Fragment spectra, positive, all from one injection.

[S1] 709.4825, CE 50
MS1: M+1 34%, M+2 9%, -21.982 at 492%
strong (>30%): 366.2362 [C17H33N3NaO4+]
medium (5-30%): 140.0682 [C5H11NNaO2+] 154.0844 [C6H13NNaO2+] 253.1531 267.1675 [C12H24N2NaO3+]
weak (<5%): 124.0932 164.0693 182.1435 626.6004
Ion formula probably C34H66N6NaO8+. Retention 1.0 min.

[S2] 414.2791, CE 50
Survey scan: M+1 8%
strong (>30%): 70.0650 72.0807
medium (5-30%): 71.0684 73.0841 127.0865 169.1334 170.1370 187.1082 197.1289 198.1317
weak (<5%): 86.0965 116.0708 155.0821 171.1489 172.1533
C20H37N4O5+; most likely C20H36N4O5 as [M+H]+. No structure assigned. Class: Polypeptides. The selected precursor is its M+1 isotope peak. Retention 1.0 min.

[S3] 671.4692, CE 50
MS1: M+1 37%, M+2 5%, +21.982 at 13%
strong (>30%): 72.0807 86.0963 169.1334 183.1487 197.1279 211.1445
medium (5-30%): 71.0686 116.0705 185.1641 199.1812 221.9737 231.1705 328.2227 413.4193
Fragments with one fitting formula: 169.1334 C9H17N2O+, 116.0705 C5H10NO2+, 86.0963 C5H12N+, 72.0807 C4H10N+. Ranked ion formulas (unconfirmed): C33H63N6O8+, score 0.44. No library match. Retention 1.0 min.

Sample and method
Species: Escherichia coli
Mass spectrometer: Thermo Orbitrap Exploris 240
Material: culture supernatant
Strain: clinical isolate
Time: 4 h
Treatment: untreated growth control
Title: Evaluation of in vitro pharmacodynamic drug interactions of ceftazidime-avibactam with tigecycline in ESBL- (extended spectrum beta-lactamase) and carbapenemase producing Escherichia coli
